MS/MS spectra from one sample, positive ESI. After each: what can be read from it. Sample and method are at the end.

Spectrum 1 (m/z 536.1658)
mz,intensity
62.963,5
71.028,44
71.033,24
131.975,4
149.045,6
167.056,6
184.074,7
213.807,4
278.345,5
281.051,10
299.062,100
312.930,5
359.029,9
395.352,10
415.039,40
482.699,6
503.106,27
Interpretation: Likely siloxane background ion. Confidence 0.95. Retention 14.2 min.

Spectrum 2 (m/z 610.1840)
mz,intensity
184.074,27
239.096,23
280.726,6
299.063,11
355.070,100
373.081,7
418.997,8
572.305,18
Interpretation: Likely siloxane background ion. Confidence 0.95. Retention 14.3 min.

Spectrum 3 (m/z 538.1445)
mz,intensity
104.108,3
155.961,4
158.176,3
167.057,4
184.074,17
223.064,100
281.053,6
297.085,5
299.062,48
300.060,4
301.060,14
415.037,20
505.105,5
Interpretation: Likely siloxane background ion. Confidence 0.95. Retention 14.4 min.

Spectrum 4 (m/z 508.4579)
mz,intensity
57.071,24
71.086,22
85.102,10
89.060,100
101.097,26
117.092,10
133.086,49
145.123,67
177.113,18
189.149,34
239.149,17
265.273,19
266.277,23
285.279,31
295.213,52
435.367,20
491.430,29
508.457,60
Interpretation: C28H62NO6+; most likely C28H58O6 as [M+NH4]+. No structure assigned. Confidence 0.81. Retention 14.4 min.
Assigned peaks: 508.457 C28H62NO6+ (precursor); 491.430 C28H59O6+ (NH3 lost); 435.367 C24H51O6+ (C4H11N lost); 295.213 C14H31O6+; 239.149 C10H23O6+; 189.149 C10H21O3+; 145.123 C8H17O2+; 117.092 C6H13O2+; 101.097 C6H13O+; 85.102 C6H13+; 71.086 C5H11+; 57.071 C4H9+
Structure candidates for C28H58O6 [M+NH4]+, most likely first: CCCCCCCCCCCCCCOCCOCCOCCOCCOCCOCCCC (in silico) (20%); something else (80%)

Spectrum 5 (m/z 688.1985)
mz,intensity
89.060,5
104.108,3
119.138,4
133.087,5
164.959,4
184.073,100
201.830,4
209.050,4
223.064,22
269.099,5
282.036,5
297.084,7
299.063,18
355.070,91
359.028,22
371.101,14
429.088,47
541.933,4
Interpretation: Likely siloxane background ion. Confidence 0.95. Retention 14.4 min.

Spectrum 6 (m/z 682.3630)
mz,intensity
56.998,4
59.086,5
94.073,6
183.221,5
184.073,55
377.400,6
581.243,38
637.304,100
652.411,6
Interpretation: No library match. Tentative formulas, best first: C29H57NNaO15+ (69% of fragment height). Losses from the precursor: C2H7N to 637.304. Retention 14.4 min.

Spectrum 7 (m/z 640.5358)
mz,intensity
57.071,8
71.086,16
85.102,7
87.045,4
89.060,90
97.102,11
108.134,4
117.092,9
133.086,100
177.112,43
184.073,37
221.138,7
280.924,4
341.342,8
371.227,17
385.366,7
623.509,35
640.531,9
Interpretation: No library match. No confident formula. Losses from the precursor: NH3 to 623.509. Low-mass fragments fit 133.086 C6H13O3+, 117.092 C6H13O2+, 97.102 C7H13+, 89.060 C4H9O2+, 85.102 C6H13+. Retention 14.5 min.

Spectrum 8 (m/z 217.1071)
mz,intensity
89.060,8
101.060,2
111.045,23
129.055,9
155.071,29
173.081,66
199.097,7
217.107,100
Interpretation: Tentatively Lactone G (AA-DEG), O=C1CCCCC(=O)OCCOCCO1 (C10H16O5, [M+H]+). This scan alone may not settle the call. Confidence 0.58. Retention 14.5 min.
Assigned peaks: 217.107 C10H17O5+ (precursor); 199.097 C10H15O4+ (H2O lost); 173.081 C8H13O4+ (C2H4O lost); 155.071 C8H11O3+ (C2H6O2 lost); 129.055 C6H9O3+ (C4H8O2 lost); 111.045 C6H7O2+ (C4H10O3 lost); 89.060 C4H9O2+ (C6H8O3 lost)
Structure candidates for C10H16O5 [M+H]+, most likely first: Lactone G (AA-DEG), O=C1CCCCC(=O)OCCOCCO1 (58%); something else (42%)

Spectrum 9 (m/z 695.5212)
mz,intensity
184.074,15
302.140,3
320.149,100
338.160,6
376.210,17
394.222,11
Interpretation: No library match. Tentative formulas, best first: C39H71N2O8+ (86% of fragment height). Retention 14.5 min.

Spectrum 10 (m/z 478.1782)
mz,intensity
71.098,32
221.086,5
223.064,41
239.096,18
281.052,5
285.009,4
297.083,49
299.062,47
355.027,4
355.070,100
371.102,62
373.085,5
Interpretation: Likely siloxane background ion. Confidence 0.95. Retention 14.5 min.

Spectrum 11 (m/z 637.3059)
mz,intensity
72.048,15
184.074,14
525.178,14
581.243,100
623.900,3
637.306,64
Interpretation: Ion formula probably C33H51O8P2+. Another ion of the same compound would help confirm this. Confidence 0.64. Retention 14.6 min.
Assigned peaks: 637.306 C33H51O8P2+ (precursor); 581.243 C29H43O8P2+ (C4H8 lost)

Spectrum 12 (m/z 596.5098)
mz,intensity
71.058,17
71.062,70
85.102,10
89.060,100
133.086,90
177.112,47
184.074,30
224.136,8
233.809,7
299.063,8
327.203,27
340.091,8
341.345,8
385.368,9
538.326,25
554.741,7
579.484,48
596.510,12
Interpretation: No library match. No confident formula. Losses from the precursor: NH3 to 579.484. Low-mass fragments fit 133.086 C6H13O3+, 89.060 C4H9O2+, 85.102 C6H13+. Retention 14.6 min.

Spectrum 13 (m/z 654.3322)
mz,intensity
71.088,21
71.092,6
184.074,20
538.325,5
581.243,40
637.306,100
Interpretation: C33H54NO8P2+; most likely C33H50O8P2 as [M+NH4]+. No structure assigned. This scan alone may not settle the call. Confidence 0.75. Retention 14.6 min.
Assigned peaks: 637.306 C33H51O8P2+ (NH3 lost); 581.243 C29H43O8P2+ (C4H11N lost)
Structure candidates for C33H50O8P2 [M+NH4]+, most likely first: CC(C)(C)c1ccc(OP2(=O)OCC3(CO2)COP(=O)(Oc2ccc(C(C)(C)C)cc2C(C)(C)C)OC3)c(C(C)(C)C)c1 (32%); CC(C)(C)c1cccc(C(C)(C)C)c1OP1(=O)OCC2(CO1)COP(=O)(Oc1c(C(C)(C)C)cccc1C(C)(C)C)OC2 (in silico) (4%); something else (64%)

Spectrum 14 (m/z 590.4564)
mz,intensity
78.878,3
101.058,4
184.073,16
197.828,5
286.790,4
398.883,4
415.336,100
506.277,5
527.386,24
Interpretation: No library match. Tentative formulas, best first: C32H65NO6P+ (60% of fragment height). Retention 14.6 min.

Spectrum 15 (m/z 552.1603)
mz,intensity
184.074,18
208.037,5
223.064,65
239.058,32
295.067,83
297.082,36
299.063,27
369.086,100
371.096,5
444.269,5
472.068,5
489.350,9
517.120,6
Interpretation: Likely siloxane background ion. This scan alone may not settle the call. Confidence 0.93. Retention 14.6 min.

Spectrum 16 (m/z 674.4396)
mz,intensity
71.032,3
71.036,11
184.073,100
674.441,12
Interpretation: Likely the lipid PS 29:1 (C35H66NO10P, [M+H-H2O]+). Confidence 0.79. Retention 14.6 min.

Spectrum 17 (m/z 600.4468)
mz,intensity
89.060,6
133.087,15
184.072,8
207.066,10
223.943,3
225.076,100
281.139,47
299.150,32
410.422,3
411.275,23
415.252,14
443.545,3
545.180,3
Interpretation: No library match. No confident formula. Low-mass fragments fit 133.087 C6H13O3+, 89.060 C4H9O2+. Retention 14.6 min.

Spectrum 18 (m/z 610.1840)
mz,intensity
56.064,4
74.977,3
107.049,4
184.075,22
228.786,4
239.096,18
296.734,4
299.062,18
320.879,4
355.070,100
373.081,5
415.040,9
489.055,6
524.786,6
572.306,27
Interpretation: Likely siloxane background ion. Confidence 0.95. Retention 14.6 min.

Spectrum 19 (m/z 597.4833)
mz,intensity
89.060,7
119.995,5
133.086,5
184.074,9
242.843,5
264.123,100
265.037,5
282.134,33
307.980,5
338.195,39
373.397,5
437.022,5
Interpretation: Ion formula probably C34H65N2O6+. Confidence 0.68. Retention 14.7 min.
Assigned peaks: 282.134 C14H20NO5+; 264.123 C14H18NO4+

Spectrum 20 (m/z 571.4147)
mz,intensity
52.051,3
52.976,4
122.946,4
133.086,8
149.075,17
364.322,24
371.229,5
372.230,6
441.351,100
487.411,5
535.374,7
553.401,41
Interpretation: C31H59N2O5S+; most likely C31H58N2O5S as [M+H]+. No structure assigned. Confidence 0.78. Retention 14.7 min.
Assigned peaks: 487.411 C27H55N2O5+ (C4H4S lost); 441.351 C25H49N2O2S+ (C6H10O3 lost); 364.322 C23H42NO2+; 149.075 C5H13N2OS+
Structure candidates for C31H58N2O5S [M+H]+, most likely first: CCCCCCCCC=CCCCCCCCCCC(=O)SCCNC(=O)CCNC(=O)C(O)C(C)(C)CO (in silico) (16%); something else (84%)

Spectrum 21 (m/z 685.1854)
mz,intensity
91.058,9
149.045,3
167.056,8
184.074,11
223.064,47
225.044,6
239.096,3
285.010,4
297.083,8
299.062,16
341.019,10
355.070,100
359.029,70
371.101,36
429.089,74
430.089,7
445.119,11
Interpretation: Likely siloxane background ion. Confidence 0.95. Retention 14.7 min.

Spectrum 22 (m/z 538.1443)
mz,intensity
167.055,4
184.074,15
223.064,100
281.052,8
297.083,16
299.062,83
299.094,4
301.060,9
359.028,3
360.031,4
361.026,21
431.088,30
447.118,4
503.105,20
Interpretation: Likely siloxane background ion. Confidence 0.95. Retention 14.7 min.

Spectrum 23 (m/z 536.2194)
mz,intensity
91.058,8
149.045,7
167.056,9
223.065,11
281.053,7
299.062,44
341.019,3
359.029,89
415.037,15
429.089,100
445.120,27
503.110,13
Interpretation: Likely siloxane background ion. Confidence 0.95. Retention 14.7 min.

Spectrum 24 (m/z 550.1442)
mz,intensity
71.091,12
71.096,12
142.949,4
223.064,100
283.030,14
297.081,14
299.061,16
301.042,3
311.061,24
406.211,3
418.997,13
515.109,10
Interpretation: Likely siloxane background ion. Confidence 0.95. Retention 14.7 min.

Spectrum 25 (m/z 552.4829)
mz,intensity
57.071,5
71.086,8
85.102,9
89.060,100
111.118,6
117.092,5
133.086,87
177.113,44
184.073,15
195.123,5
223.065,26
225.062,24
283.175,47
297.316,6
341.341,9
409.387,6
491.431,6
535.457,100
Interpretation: [M+NH4]+ of C30H62O7; a weak lead is CCCCCCCCCCCCCCCCCCOCCOCCOCCOCCOCCOCCO or something close to it. Class: Organooxygen compounds. Confidence 0.53. Retention 14.8 min.
Assigned peaks: 535.457 C30H63O7+ (NH3 lost); 491.431 C28H59O6+ (C2H7NO lost); 297.316 C20H41O+; 283.175 C12H27O7+; 195.123 C8H19O5+; 117.092 C6H13O2+; 111.118 C8H15+; 85.102 C6H13+; 71.086 C5H11+; 57.071 C4H9+
Structure candidates for C30H62O7 [M+NH4]+, most likely first: CCCCCCCCCCCCCCCCCCOCCOCCOCCOCCOCCOCCO (53%); something else (47%)

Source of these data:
Species: Mus musculus
MS platform: Q Exactive
Extract: chloroform lipid extract, 3x diluted
Genotype: wild type
Material: whole brain
Project: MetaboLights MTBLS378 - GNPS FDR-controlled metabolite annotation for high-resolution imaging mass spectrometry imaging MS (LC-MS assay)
